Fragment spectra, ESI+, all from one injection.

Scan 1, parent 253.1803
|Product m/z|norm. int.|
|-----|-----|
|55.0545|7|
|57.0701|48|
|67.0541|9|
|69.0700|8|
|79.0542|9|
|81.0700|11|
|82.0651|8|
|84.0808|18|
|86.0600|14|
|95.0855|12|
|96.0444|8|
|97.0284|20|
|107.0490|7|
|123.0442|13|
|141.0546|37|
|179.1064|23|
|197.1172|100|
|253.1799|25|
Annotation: Precursor loses C4H8 to 197.1172. By mass alone: 141.0546 C7H9O3+, 123.0442 C7H7O2+, 107.0490 C7H7O+, 97.0284 C5H5O2+, 95.0855 C7H11+, 81.0700 C6H9+, 79.0542 C6H7+, 69.0700 C5H9+, 67.0541 C5H7+, 57.0701 C4H9+, 55.0545 C4H7+. RT = 213 s

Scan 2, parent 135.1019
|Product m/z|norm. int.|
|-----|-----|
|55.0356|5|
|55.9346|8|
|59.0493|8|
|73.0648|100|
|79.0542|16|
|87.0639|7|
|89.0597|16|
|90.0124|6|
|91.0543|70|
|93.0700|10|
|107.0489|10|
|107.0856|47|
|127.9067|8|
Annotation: C6H15O3+; most likely C6H14O3 as [M+H]+. No structure assigned. RT = 272 s

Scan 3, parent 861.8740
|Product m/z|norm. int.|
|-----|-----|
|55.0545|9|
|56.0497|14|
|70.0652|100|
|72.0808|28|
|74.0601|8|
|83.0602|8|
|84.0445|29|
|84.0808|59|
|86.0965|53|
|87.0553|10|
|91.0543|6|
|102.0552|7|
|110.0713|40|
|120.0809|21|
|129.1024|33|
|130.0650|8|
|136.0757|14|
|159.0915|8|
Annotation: By mass alone: 159.0915 C10H11N2+, 130.0650 C9H8N+, 110.0713 C5H8N3+, 102.0552 C4H8NO2+, 91.0543 C7H7+, 87.0553 C3H7N2O+, 86.0965 C5H12N+, 84.0808 C5H10N+, 84.0445 C4H6NO+, 83.0602 C4H7N2+, 74.0601 C3H8NO+, 72.0808 C4H10N+, 70.0652 C4H8N+, 56.0497 C3H6N+, 55.0545 C4H7+. RT = 289 s

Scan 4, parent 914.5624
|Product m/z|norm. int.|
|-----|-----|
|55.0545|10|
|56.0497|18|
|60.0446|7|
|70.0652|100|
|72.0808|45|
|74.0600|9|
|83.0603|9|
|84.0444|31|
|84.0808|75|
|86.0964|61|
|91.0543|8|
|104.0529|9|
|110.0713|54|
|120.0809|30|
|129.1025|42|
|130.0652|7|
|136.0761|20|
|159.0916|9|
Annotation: By mass alone: 159.0916 C10H11N2+, 130.0652 C9H8N+, 110.0713 C5H8N3+, 91.0543 C7H7+, 86.0964 C5H12N+, 84.0808 C5H10N+, 84.0444 C4H6NO+, 83.0603 C4H7N2+, 74.0600 C3H8NO+, 72.0808 C4H10N+, 70.0652 C4H8N+, 60.0446 C2H6NO+, 56.0497 C3H6N+, 55.0545 C4H7+. RT = 289 s

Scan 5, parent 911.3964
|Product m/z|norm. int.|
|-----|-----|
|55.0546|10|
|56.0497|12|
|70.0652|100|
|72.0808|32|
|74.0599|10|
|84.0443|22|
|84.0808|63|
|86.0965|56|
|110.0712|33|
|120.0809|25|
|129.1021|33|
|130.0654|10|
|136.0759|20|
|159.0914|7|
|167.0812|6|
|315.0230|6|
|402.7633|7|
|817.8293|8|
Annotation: By mass alone: 159.0914 C10H11N2+, 130.0654 C9H8N+, 110.0712 C5H8N3+, 86.0965 C5H12N+, 84.0808 C5H10N+, 84.0443 C4H6NO+, 74.0599 C3H8NO+, 72.0808 C4H10N+, 70.0652 C4H8N+, 56.0497 C3H6N+, 55.0546 C4H7+. RT = 290 s

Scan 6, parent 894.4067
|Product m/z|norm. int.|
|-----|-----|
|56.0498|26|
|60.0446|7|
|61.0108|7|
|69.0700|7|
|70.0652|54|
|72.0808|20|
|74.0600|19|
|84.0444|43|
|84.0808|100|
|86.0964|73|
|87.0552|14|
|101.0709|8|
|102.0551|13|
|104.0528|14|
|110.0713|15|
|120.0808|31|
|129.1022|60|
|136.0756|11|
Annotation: By mass alone: 110.0713 C5H8N3+, 102.0551 C4H8NO2+, 101.0709 C4H9N2O+, 87.0552 C3H7N2O+, 86.0964 C5H12N+, 84.0808 C5H10N+, 84.0444 C4H6NO+, 74.0600 C3H8NO+, 72.0808 C4H10N+, 70.0652 C4H8N+, 69.0700 C5H9+, 60.0446 C2H6NO+, 56.0498 C3H6N+. RT = 291 s

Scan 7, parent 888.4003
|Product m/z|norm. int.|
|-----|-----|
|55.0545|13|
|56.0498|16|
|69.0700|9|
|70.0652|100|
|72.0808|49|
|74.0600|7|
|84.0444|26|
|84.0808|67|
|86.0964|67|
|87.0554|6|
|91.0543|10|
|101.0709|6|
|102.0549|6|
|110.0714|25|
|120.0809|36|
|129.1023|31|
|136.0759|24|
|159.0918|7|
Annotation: By mass alone: 159.0918 C10H11N2+, 110.0714 C5H8N3+, 102.0549 C4H8NO2+, 101.0709 C4H9N2O+, 91.0543 C7H7+, 87.0554 C3H7N2O+, 86.0964 C5H12N+, 84.0808 C5H10N+, 84.0444 C4H6NO+, 74.0600 C3H8NO+, 72.0808 C4H10N+, 70.0652 C4H8N+, 69.0700 C5H9+, 56.0498 C3H6N+, 55.0545 C4H7+. RT = 292 s

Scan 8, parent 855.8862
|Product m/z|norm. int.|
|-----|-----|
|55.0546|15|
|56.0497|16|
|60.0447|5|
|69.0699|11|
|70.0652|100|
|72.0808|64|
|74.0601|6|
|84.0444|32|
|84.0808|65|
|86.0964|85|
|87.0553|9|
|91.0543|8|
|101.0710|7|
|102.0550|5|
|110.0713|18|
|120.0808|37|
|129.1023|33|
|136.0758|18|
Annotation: By mass alone: 110.0713 C5H8N3+, 102.0550 C4H8NO2+, 101.0710 C4H9N2O+, 91.0543 C7H7+, 87.0553 C3H7N2O+, 86.0964 C5H12N+, 84.0808 C5H10N+, 84.0444 C4H6NO+, 74.0601 C3H8NO+, 72.0808 C4H10N+, 70.0652 C4H8N+, 69.0699 C5H9+, 60.0447 C2H6NO+, 56.0497 C3H6N+, 55.0546 C4H7+. RT = 293 s

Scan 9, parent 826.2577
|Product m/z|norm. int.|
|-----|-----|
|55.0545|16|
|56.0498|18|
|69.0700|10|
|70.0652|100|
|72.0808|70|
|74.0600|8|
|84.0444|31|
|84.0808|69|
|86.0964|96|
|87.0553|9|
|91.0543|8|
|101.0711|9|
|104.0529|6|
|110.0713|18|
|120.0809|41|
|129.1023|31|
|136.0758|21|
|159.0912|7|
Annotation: By mass alone: 159.0912 C10H11N2+, 110.0713 C5H8N3+, 101.0711 C4H9N2O+, 91.0543 C7H7+, 87.0553 C3H7N2O+, 86.0964 C5H12N+, 84.0808 C5H10N+, 84.0444 C4H6NO+, 74.0600 C3H8NO+, 72.0808 C4H10N+, 70.0652 C4H8N+, 69.0700 C5H9+, 56.0498 C3H6N+, 55.0545 C4H7+. RT = 293 s

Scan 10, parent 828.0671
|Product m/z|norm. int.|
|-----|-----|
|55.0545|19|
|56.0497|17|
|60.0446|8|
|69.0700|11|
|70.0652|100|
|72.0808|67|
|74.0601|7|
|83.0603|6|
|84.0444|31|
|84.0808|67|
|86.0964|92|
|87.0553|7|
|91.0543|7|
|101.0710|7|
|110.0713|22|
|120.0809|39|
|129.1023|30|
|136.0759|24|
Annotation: By mass alone: 110.0713 C5H8N3+, 101.0710 C4H9N2O+, 91.0543 C7H7+, 87.0553 C3H7N2O+, 86.0964 C5H12N+, 84.0808 C5H10N+, 84.0444 C4H6NO+, 83.0603 C4H7N2+, 74.0601 C3H8NO+, 72.0808 C4H10N+, 70.0652 C4H8N+, 69.0700 C5H9+, 60.0446 C2H6NO+, 56.0497 C3H6N+, 55.0545 C4H7+. RT = 293 s

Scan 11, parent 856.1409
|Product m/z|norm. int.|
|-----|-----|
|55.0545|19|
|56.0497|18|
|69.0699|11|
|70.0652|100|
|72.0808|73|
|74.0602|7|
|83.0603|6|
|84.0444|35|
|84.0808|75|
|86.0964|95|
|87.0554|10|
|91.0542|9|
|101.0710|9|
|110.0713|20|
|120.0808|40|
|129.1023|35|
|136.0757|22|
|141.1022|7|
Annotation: By mass alone: 141.1022 C7H13N2O+, 110.0713 C5H8N3+, 101.0710 C4H9N2O+, 91.0542 C7H7+, 87.0554 C3H7N2O+, 86.0964 C5H12N+, 84.0808 C5H10N+, 84.0444 C4H6NO+, 83.0603 C4H7N2+, 74.0602 C3H8NO+, 72.0808 C4H10N+, 70.0652 C4H8N+, 69.0699 C5H9+, 56.0497 C3H6N+, 55.0545 C4H7+. RT = 293 s

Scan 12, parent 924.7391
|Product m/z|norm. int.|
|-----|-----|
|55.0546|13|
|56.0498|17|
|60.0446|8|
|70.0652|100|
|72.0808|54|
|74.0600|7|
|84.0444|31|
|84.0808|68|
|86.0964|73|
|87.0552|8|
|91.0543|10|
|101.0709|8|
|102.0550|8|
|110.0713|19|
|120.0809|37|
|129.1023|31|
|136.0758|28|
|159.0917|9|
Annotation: By mass alone: 159.0917 C10H11N2+, 110.0713 C5H8N3+, 102.0550 C4H8NO2+, 101.0709 C4H9N2O+, 91.0543 C7H7+, 87.0552 C3H7N2O+, 86.0964 C5H12N+, 84.0808 C5H10N+, 84.0444 C4H6NO+, 74.0600 C3H8NO+, 72.0808 C4H10N+, 70.0652 C4H8N+, 60.0446 C2H6NO+, 56.0498 C3H6N+, 55.0546 C4H7+. RT = 294 s

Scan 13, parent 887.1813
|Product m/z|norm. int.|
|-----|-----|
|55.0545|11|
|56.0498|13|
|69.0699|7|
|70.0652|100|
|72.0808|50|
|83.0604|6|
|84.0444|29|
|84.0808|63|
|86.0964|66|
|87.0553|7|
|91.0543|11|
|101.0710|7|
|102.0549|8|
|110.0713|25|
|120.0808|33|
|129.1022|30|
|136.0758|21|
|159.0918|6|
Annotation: By mass alone: 159.0918 C10H11N2+, 110.0713 C5H8N3+, 102.0549 C4H8NO2+, 101.0710 C4H9N2O+, 91.0543 C7H7+, 87.0553 C3H7N2O+, 86.0964 C5H12N+, 84.0808 C5H10N+, 84.0444 C4H6NO+, 83.0604 C4H7N2+, 72.0808 C4H10N+, 70.0652 C4H8N+, 69.0699 C5H9+, 56.0498 C3H6N+, 55.0545 C4H7+. RT = 294 s

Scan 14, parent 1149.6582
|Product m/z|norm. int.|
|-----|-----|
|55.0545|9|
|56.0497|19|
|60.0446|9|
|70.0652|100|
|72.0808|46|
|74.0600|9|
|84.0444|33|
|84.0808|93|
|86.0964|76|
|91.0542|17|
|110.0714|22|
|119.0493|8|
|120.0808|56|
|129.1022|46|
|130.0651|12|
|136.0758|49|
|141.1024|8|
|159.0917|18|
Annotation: By mass alone: 159.0917 C10H11N2+, 141.1024 C7H13N2O+, 130.0651 C9H8N+, 110.0714 C5H8N3+, 91.0542 C7H7+, 86.0964 C5H12N+, 84.0808 C5H10N+, 84.0444 C4H6NO+, 74.0600 C3H8NO+, 72.0808 C4H10N+, 70.0652 C4H8N+, 60.0446 C2H6NO+, 56.0497 C3H6N+, 55.0545 C4H7+. RT = 294 s

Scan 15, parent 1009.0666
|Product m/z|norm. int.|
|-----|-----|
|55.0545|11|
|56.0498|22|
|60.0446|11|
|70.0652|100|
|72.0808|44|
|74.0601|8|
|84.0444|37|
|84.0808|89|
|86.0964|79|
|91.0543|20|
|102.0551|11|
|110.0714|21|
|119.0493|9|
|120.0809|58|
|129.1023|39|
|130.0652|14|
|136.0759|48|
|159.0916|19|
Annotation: By mass alone: 159.0916 C10H11N2+, 130.0652 C9H8N+, 110.0714 C5H8N3+, 102.0551 C4H8NO2+, 91.0543 C7H7+, 86.0964 C5H12N+, 84.0808 C5H10N+, 84.0444 C4H6NO+, 74.0601 C3H8NO+, 72.0808 C4H10N+, 70.0652 C4H8N+, 60.0446 C2H6NO+, 56.0498 C3H6N+, 55.0545 C4H7+. RT = 295 s

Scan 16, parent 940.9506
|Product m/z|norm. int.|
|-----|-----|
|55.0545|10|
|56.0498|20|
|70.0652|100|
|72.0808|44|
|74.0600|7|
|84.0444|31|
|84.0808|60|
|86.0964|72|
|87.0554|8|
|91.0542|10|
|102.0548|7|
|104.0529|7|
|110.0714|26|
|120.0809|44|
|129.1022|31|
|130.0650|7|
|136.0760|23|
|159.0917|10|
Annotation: By mass alone: 159.0917 C10H11N2+, 130.0650 C9H8N+, 110.0714 C5H8N3+, 102.0548 C4H8NO2+, 91.0542 C7H7+, 87.0554 C3H7N2O+, 86.0964 C5H12N+, 84.0808 C5H10N+, 84.0444 C4H6NO+, 74.0600 C3H8NO+, 72.0808 C4H10N+, 70.0652 C4H8N+, 56.0498 C3H6N+, 55.0545 C4H7+. RT = 295 s

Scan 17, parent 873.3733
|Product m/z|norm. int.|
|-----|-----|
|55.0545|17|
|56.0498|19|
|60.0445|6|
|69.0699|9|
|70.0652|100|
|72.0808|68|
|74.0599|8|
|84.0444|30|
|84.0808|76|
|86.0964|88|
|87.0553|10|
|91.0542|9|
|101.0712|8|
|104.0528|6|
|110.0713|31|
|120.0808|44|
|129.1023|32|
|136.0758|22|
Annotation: By mass alone: 110.0713 C5H8N3+, 101.0712 C4H9N2O+, 91.0542 C7H7+, 87.0553 C3H7N2O+, 86.0964 C5H12N+, 84.0808 C5H10N+, 84.0444 C4H6NO+, 74.0599 C3H8NO+, 72.0808 C4H10N+, 70.0652 C4H8N+, 69.0699 C5H9+, 60.0445 C2H6NO+, 56.0498 C3H6N+, 55.0545 C4H7+. RT = 295 s

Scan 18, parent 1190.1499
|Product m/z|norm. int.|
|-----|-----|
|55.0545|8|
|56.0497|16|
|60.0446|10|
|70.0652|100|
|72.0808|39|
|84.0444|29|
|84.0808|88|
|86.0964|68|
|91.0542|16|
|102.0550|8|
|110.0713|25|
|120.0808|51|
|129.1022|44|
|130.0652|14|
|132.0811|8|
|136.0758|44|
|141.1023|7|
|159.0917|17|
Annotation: By mass alone: 159.0917 C10H11N2+, 141.1023 C7H13N2O+, 132.0811 C9H10N+, 130.0652 C9H8N+, 110.0713 C5H8N3+, 102.0550 C4H8NO2+, 91.0542 C7H7+, 86.0964 C5H12N+, 84.0808 C5H10N+, 84.0444 C4H6NO+, 72.0808 C4H10N+, 70.0652 C4H8N+, 60.0446 C2H6NO+, 56.0497 C3H6N+, 55.0545 C4H7+. RT = 296 s

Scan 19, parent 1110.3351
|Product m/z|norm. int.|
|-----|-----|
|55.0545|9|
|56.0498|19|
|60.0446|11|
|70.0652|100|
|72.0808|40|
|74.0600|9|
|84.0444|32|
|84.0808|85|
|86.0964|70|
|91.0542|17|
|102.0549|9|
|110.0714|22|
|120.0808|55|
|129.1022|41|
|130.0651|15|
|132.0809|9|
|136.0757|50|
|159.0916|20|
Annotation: By mass alone: 159.0916 C10H11N2+, 132.0809 C9H10N+, 130.0651 C9H8N+, 110.0714 C5H8N3+, 102.0549 C4H8NO2+, 91.0542 C7H7+, 86.0964 C5H12N+, 84.0808 C5H10N+, 84.0444 C4H6NO+, 74.0600 C3H8NO+, 72.0808 C4H10N+, 70.0652 C4H8N+, 60.0446 C2H6NO+, 56.0498 C3H6N+, 55.0545 C4H7+. RT = 296 s

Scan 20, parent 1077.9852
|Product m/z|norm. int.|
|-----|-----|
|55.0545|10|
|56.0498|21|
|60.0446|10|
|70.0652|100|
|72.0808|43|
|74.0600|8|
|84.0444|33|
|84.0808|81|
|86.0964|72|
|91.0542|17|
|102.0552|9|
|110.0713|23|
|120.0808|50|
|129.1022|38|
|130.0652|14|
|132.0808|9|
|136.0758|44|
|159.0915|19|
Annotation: By mass alone: 159.0915 C10H11N2+, 132.0808 C9H10N+, 130.0652 C9H8N+, 110.0713 C5H8N3+, 102.0552 C4H8NO2+, 91.0542 C7H7+, 86.0964 C5H12N+, 84.0808 C5H10N+, 84.0444 C4H6NO+, 74.0600 C3H8NO+, 72.0808 C4H10N+, 70.0652 C4H8N+, 60.0446 C2H6NO+, 56.0498 C3H6N+, 55.0545 C4H7+. RT = 296 s

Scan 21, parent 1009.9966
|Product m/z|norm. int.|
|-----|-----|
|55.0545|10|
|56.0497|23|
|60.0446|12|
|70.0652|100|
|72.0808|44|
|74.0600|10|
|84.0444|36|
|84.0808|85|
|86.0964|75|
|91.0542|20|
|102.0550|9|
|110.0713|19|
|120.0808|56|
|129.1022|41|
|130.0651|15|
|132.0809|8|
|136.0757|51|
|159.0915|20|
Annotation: By mass alone: 159.0915 C10H11N2+, 132.0809 C9H10N+, 130.0651 C9H8N+, 110.0713 C5H8N3+, 102.0550 C4H8NO2+, 91.0542 C7H7+, 86.0964 C5H12N+, 84.0808 C5H10N+, 84.0444 C4H6NO+, 74.0600 C3H8NO+, 72.0808 C4H10N+, 70.0652 C4H8N+, 60.0446 C2H6NO+, 56.0497 C3H6N+, 55.0545 C4H7+. RT = 296 s

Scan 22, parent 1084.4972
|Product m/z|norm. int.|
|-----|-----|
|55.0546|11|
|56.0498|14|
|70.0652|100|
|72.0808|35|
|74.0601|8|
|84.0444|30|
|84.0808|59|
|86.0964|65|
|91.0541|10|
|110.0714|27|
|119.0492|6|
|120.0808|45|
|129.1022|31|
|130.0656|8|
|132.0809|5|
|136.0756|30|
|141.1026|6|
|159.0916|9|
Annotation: By mass alone: 159.0916 C10H11N2+, 141.1026 C7H13N2O+, 132.0809 C9H10N+, 130.0656 C9H8N+, 110.0714 C5H8N3+, 91.0541 C7H7+, 86.0964 C5H12N+, 84.0808 C5H10N+, 84.0444 C4H6NO+, 74.0601 C3H8NO+, 72.0808 C4H10N+, 70.0652 C4H8N+, 56.0498 C3H6N+, 55.0546 C4H7+. RT = 296 s

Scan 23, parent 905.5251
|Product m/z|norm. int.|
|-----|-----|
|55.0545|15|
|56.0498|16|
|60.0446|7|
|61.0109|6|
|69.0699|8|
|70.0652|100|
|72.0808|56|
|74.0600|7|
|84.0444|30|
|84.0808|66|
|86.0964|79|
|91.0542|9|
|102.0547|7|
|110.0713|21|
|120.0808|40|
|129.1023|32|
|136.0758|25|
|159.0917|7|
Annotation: By mass alone: 159.0917 C10H11N2+, 110.0713 C5H8N3+, 102.0547 C4H8NO2+, 91.0542 C7H7+, 86.0964 C5H12N+, 84.0808 C5H10N+, 84.0444 C4H6NO+, 74.0600 C3H8NO+, 72.0808 C4H10N+, 70.0652 C4H8N+, 69.0699 C5H9+, 60.0446 C2H6NO+, 56.0498 C3H6N+, 55.0545 C4H7+. RT = 297 s

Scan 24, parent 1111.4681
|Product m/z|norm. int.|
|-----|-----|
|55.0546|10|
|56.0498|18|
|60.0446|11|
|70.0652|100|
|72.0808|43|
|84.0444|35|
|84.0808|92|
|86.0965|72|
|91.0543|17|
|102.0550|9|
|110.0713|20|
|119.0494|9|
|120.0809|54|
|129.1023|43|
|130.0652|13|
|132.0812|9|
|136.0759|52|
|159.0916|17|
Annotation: By mass alone: 159.0916 C10H11N2+, 132.0812 C9H10N+, 130.0652 C9H8N+, 110.0713 C5H8N3+, 102.0550 C4H8NO2+, 91.0543 C7H7+, 86.0965 C5H12N+, 84.0808 C5H10N+, 84.0444 C4H6NO+, 72.0808 C4H10N+, 70.0652 C4H8N+, 60.0446 C2H6NO+, 56.0498 C3H6N+, 55.0546 C4H7+. RT = 297 s

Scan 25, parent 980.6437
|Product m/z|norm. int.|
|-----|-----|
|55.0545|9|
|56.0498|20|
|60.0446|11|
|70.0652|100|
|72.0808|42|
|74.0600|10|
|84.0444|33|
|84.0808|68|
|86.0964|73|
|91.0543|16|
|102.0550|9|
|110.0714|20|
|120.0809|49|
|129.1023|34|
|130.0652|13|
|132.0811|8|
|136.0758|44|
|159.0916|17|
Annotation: By mass alone: 159.0916 C10H11N2+, 132.0811 C9H10N+, 130.0652 C9H8N+, 110.0714 C5H8N3+, 102.0550 C4H8NO2+, 91.0543 C7H7+, 86.0964 C5H12N+, 84.0808 C5H10N+, 84.0444 C4H6NO+, 74.0600 C3H8NO+, 72.0808 C4H10N+, 70.0652 C4H8N+, 60.0446 C2H6NO+, 56.0498 C3H6N+, 55.0545 C4H7+. RT = 297 s

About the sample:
Source: Mus musculus
Acquired on: Q Exactive
Run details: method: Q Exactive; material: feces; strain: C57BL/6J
Study: Hyperglycemic Gut Antibiotic Resilience
